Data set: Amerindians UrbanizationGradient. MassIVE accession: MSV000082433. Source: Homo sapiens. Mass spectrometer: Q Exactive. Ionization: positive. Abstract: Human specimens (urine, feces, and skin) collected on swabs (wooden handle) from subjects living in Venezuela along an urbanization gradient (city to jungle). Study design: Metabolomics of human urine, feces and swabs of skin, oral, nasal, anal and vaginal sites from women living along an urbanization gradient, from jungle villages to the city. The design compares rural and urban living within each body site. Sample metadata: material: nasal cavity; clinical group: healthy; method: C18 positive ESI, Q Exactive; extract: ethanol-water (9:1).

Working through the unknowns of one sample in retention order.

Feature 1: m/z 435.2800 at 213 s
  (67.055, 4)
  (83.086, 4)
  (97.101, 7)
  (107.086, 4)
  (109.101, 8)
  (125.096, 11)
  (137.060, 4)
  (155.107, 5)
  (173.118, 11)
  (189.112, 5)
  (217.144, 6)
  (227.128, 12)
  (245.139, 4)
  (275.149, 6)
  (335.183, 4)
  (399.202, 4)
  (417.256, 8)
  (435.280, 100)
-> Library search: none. No confident formula. Fragments with one fitting formula: 109.101 C8H13+, 107.086 C8H11+, 97.101 C7H13+, 83.086 C6H11+, 67.055 C5H7+.

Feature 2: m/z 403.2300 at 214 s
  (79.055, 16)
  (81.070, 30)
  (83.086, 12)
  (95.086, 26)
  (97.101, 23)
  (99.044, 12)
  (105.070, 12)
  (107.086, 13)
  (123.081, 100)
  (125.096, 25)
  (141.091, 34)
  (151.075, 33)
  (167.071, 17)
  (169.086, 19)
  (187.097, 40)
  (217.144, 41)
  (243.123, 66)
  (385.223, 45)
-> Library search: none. No confident formula. Fragments with one fitting formula: 107.086 C8H11+, 105.070 C8H9+, 99.044 C5H7O2+, 97.101 C7H13+, 95.086 C7H11+, 83.086 C6H11+, 81.070 C6H9+, 79.055 C6H7+.

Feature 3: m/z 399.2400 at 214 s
  (71.049, 8) [C4H7O+]
  (81.070, 6) [C6H9+]
  (93.070, 4) [C7H9+]
  (97.101, 7) [C7H13+]
  (99.044, 23) [C5H7O2+]
  (107.086, 6) [C8H11+]
  (109.065, 6) [C7H9O+]
  (123.080, 6)
  (125.096, 11)
  (127.075, 5) [C7H11O2+]
  (137.060, 8) [C8H9O2+]
  (183.100, 14)
  (189.112, 4) [C9H17O4+]
  (217.143, 7) [C11H21O4+]
  (227.128, 6) [C12H19O4+]
  (239.126, 11)
  (347.186, 4) [C20H27O5+]
  (399.237, 100) [C21H35O7+ (precursor)]
-> Likely formula C21H34O7 ([M+H]+, ion C21H35O7+). Estimated probability 0.70.

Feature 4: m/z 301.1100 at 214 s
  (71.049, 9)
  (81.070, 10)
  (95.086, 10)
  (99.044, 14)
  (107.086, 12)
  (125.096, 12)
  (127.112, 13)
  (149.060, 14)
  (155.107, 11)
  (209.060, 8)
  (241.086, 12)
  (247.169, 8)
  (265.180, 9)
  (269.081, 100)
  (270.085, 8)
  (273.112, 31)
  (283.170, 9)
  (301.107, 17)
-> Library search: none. No confident formula. Fragments with one fitting formula: 155.107 C9H15O2+, 107.086 C8H11+, 95.086 C7H11+, 81.070 C6H9+, 71.049 C4H7O+.

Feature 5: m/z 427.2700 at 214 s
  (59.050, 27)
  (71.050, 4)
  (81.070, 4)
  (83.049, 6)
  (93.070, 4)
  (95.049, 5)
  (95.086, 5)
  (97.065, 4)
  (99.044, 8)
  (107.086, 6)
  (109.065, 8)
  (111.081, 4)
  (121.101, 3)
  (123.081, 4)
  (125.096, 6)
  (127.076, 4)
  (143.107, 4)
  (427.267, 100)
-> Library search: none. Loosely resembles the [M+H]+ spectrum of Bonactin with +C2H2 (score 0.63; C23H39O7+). Ranked ion formulas (unconfirmed): C23H39O7+, score 0.70. Assuming C23H39O7+: main product ions: 143.107 C8H15O2+, 127.076 C7H11O2+, 111.081 C7H11O+, 109.065 C7H9O+, 107.086 C8H11+, 99.044 C5H7O2+, 97.065 C6H9O+, 95.086 C7H11+, 95.049 C6H7O+, 93.070 C7H9+, 83.049 C5H7O+, 81.070 C6H9+, 71.050 C4H7O+, 59.050 C3H7O+.

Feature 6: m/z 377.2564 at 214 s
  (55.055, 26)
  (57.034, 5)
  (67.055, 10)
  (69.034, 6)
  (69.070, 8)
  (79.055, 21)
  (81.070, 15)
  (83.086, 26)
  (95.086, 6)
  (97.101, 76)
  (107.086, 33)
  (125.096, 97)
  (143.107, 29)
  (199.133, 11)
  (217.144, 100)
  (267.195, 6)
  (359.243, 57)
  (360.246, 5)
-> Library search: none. Ranked ion formulas (unconfirmed): C20H33N4O3+, score 0.49. Fragments with one fitting formula: 107.086 C8H11+, 97.101 C7H13+, 95.086 C7H11+, 83.086 C6H11+, 81.070 C6H9+, 79.055 C6H7+, 69.070 C5H9+, 69.034 C4H5O+, 67.055 C5H7+, 57.034 C3H5O+, 55.055 C4H7+.

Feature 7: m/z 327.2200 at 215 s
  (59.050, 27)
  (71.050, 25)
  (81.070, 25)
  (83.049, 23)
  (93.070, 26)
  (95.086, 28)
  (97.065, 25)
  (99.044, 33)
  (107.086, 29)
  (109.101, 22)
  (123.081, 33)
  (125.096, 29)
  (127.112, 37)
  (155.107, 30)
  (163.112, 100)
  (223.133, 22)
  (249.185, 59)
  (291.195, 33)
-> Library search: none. Ranked ion formulas (unconfirmed): C17H32N2O2P+, score 0.10. Fragments with one fitting formula: 109.101 C8H13+, 107.086 C8H11+, 95.086 C7H11+, 93.070 C7H9+, 83.049 C5H7O+, 81.070 C6H9+, 71.050 C4H7O+, 59.050 C3H7O+.

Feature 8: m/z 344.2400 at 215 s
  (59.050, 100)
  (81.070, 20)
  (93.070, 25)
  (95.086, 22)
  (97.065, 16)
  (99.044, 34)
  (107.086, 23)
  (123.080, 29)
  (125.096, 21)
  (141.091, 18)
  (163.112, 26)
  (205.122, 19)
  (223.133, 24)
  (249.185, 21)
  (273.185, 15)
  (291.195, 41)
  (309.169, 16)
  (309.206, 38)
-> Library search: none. No confident formula. Fragments with one fitting formula: 107.086 C8H11+, 95.086 C7H11+, 93.070 C7H9+, 81.070 C6H9+, 59.050 C3H7O+.

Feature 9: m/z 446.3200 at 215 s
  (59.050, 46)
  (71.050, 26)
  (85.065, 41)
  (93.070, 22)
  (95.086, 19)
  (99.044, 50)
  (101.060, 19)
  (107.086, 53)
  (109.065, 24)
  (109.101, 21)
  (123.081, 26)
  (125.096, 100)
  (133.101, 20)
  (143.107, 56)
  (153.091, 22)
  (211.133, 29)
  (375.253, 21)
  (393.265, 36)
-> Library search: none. No confident formula. Fragments with one fitting formula: 109.101 C8H13+, 109.065 C7H9O+, 107.086 C8H11+, 95.086 C7H11+, 93.070 C7H9+, 85.065 C5H9O+, 71.050 C4H7O+, 59.050 C3H7O+.

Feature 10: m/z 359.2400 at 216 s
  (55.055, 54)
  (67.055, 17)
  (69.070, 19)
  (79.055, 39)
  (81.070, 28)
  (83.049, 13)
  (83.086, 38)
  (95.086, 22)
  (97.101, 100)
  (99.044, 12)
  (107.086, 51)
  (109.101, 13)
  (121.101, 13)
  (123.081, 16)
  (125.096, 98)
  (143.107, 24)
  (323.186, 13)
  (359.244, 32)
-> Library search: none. No confident formula. Fragments with one fitting formula: 109.101 C8H13+, 107.086 C8H11+, 99.044 C5H7O2+, 97.101 C7H13+, 95.086 C7H11+, 83.086 C6H11+, 83.049 C5H7O+, 81.070 C6H9+, 79.055 C6H7+, 69.070 C5H9+, 67.055 C5H7+, 55.055 C4H7+.

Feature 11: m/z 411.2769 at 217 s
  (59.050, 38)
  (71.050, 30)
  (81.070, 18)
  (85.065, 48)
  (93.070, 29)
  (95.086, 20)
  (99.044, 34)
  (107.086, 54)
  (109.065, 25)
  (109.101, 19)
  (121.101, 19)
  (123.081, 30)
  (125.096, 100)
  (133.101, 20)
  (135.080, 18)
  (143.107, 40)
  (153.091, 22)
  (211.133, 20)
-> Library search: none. No confident formula. Fragments with one fitting formula: 109.101 C8H13+, 107.086 C8H11+, 95.086 C7H11+, 93.070 C7H9+, 85.065 C5H9O+, 81.070 C6H9+, 71.050 C4H7O+, 59.050 C3H7O+.

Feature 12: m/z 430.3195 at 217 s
  (93.070, 40) [C7H9+]
  (95.086, 42) [C7H11+]
  (99.044, 69) [C5H7O2+]
  (107.086, 54) [C8H11+]
  (109.101, 38) [C8H13+]
  (125.096, 100)
  (127.076, 43) [C7H11O2+]
  (127.112, 51) [C8H15O+]
  (133.101, 46)
  (143.107, 38) [C8H15O2+]
  (147.117, 41) [C11H15+]
  (153.091, 49) [C9H13O2+]
  (167.107, 49) [C10H15O2+]
  (209.117, 52) [C12H17O3+]
  (211.133, 85) [C12H19O3+]
  (295.190, 62)
  (359.259, 71) [C23H35O3+]
  (377.232, 79)
-> Likely formula C23H40O6 ([M+NH4]+, ion C23H44NO6+). Estimated probability 0.81.

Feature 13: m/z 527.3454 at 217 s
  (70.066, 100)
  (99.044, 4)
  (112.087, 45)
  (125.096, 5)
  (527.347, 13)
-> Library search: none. Ranked ion formulas (unconfirmed): C26H47N4O7+, score 0.31. Fragments with one fitting formula: 70.066 C4H8N+. Possible markers: 70.066 (proline immonium).

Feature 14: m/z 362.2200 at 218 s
  (81.070, 10) [C6H9+]
  (85.029, 11) [C4H5O2+]
  (93.070, 10) [C7H9+]
  (95.086, 12) [C7H11+]
  (97.065, 12) [C6H9O+]
  (107.086, 9) [C8H11+]
  (109.101, 7) [C8H13+]
  (111.081, 38) [C7H11O+]
  (121.101, 9)
  (125.096, 9)
  (139.076, 15) [C8H11O2+]
  (139.112, 10) [C9H15O+]
  (157.086, 100) [C8H13O3+]
  (163.112, 15) [C11H15O+]
  (203.128, 13) [C10H19O4+]
  (249.185, 21) [C16H25O2+]
  (309.169, 10) [C17H25O5+]
  (327.180, 16) [C17H27O6+]
-> Ion formula probably C17H32NO7+. Estimated probability 0.54.
Structure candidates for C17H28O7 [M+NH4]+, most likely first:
Monic acid A, CC(=CC(=O)O)CC1OCC(CC2OC2C(C)C(C)O)C(O)C1O 0.16
not listed 0.84

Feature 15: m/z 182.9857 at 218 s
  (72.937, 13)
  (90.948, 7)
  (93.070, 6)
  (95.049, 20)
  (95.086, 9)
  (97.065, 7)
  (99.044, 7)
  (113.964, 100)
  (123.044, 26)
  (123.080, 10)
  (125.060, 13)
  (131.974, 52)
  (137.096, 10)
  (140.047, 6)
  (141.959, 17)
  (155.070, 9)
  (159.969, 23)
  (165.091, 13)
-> Reads as iron adduct ion (FeC5H7N2O2+). This scan alone may not settle the call. Estimated probability 0.89.

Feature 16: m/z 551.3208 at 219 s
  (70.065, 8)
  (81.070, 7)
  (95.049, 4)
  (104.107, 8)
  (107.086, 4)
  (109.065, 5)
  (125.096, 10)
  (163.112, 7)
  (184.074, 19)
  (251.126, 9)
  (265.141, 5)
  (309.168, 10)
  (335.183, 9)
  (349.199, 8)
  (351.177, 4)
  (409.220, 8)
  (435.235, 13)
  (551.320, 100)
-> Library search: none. No confident formula. Fragments with one fitting formula: 163.112 C11H15O+, 107.086 C8H11+, 104.107 C5H14NO+, 95.049 C6H7O+, 81.070 C6H9+, 70.065 C4H8N+. Possible markers: 104.107 (choline), 70.065 (proline immonium).

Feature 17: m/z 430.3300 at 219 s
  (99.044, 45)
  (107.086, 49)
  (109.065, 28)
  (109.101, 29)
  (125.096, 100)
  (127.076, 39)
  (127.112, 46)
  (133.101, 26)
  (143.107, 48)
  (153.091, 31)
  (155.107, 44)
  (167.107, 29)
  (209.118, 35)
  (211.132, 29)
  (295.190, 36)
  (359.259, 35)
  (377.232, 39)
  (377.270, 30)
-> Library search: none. Ranked ion formulas (unconfirmed): C27H44NO3+, score 0.23. Fragments with one fitting formula: 109.101 C8H13+, 107.086 C8H11+.

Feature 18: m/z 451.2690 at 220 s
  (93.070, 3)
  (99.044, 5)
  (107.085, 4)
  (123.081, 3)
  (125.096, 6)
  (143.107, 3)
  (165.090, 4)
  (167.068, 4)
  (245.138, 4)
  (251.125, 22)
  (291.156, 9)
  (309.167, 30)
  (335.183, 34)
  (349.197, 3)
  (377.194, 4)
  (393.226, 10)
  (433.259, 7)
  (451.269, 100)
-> Ion formula probably C25H39O7+. This scan alone may not settle the call.

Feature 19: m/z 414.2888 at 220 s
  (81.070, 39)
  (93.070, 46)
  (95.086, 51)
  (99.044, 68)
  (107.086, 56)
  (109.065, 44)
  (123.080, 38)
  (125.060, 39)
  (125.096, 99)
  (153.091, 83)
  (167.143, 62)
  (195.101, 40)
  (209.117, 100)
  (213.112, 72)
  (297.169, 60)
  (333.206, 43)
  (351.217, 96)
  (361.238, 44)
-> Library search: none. No confident formula. Fragments with one fitting formula: 107.086 C8H11+, 95.086 C7H11+, 93.070 C7H9+, 81.070 C6H9+.

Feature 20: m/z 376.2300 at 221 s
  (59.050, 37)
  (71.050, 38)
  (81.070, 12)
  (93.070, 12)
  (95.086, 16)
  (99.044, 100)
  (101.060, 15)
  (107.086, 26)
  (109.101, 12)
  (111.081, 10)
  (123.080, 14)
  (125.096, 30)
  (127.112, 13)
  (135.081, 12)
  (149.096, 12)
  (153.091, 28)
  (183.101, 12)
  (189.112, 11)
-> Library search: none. Ranked ion formulas (unconfirmed): C16H35NNaO7+, score 0.75; C22H34NO2S+, score 0.21. If right, neutral C16H35NO7, [M+Na]+. Assuming C16H35NNaO7+: peaks explained: 189.112 C9H17O4+, 183.101 C10H15O3+, 153.091 C9H13O2+, 149.096 C10H13O+, 135.081 C9H11O+, 127.112 C8H15O+, 111.081 C7H11O+, 109.101 C8H13+, 107.086 C8H11+, 101.060 C5H9O2+, 99.044 C5H7O2+, 95.086 C7H11+, 93.070 C7H9+, 81.070 C6H9+, 71.050 C4H7O+, 59.050 C3H7O+.

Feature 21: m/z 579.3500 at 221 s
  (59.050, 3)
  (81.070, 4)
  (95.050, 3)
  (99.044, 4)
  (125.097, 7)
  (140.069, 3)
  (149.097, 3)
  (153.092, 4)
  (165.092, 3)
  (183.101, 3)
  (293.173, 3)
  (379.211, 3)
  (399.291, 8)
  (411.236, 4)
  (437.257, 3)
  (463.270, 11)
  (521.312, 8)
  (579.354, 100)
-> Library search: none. No confident formula. Fragments with one fitting formula: 153.092 C9H13O2+, 149.097 C10H13O+, 99.044 C5H7O2+, 95.050 C6H7O+, 81.070 C6H9+, 59.050 C3H7O+.

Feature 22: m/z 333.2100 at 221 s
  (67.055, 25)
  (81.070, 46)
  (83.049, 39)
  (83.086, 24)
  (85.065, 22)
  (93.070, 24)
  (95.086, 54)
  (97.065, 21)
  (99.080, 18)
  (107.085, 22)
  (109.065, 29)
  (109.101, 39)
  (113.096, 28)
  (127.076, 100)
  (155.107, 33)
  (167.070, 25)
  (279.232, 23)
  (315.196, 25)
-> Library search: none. Ranked ion formulas (unconfirmed): C17H33O4S+, score 0.86. If right, neutral C17H32O4S, [M+H]+. Assuming C17H33O4S+: main product ions: 167.070 C9H11O3+, 155.107 C9H15O2+, 127.076 C7H11O2+, 113.096 C7H13O+, 109.101 C8H13+, 109.065 C7H9O+, 107.085 C8H11+, 99.080 C6H11O+, 97.065 C6H9O+, 95.086 C7H11+, 93.070 C7H9+, 85.065 C5H9O+, 83.086 C6H11+, 83.049 C5H7O+, 81.070 C6H9+, 67.055 C5H7+.

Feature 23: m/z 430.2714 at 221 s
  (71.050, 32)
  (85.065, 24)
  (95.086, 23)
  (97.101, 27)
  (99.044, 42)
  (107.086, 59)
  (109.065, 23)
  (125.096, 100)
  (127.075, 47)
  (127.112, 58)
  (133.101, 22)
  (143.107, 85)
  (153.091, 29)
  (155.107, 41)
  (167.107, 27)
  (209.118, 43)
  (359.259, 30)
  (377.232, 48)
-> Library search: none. Ranked ion formulas (unconfirmed): C22H41NO5P+, score 0.14. Fragments with one fitting formula: 107.086 C8H11+, 97.101 C7H13+, 95.086 C7H11+, 71.050 C4H7O+.

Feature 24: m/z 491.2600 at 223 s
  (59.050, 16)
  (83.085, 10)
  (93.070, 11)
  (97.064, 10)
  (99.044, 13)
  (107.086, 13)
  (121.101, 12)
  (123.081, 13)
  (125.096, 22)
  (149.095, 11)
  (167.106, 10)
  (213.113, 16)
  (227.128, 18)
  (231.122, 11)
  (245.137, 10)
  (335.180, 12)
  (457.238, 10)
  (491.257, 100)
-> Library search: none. No confident formula. Fragments with one fitting formula: 107.086 C8H11+, 99.044 C5H7O2+, 93.070 C7H9+, 83.085 C6H11+, 59.050 C3H7O+.

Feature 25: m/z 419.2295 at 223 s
  (55.055, 17) [C4H7+]
  (83.086, 82) [C6H11+]
  (97.101, 55) [C7H13+]
  (107.086, 16) [C8H11+]
  (111.081, 50) [C7H11O+]
  (125.096, 89)
  (129.091, 11) [C7H13O2+]
  (157.086, 31) [C8H13O3+]
  (171.102, 15) [C9H15O3+]
  (175.097, 77) [C8H15O4+]
  (189.112, 83) [C9H17O4+]
  (213.112, 88) [C11H17O4+]
  (227.128, 100) [C12H19O4+]
  (231.123, 89) [C11H19O5+]
  (245.138, 97) [C12H21O5+]
  (286.129, 11)
  (383.207, 23) [C20H31O7+]
  (401.217, 50) [C20H33O8+]
-> Ion formula probably C20H35O9+.
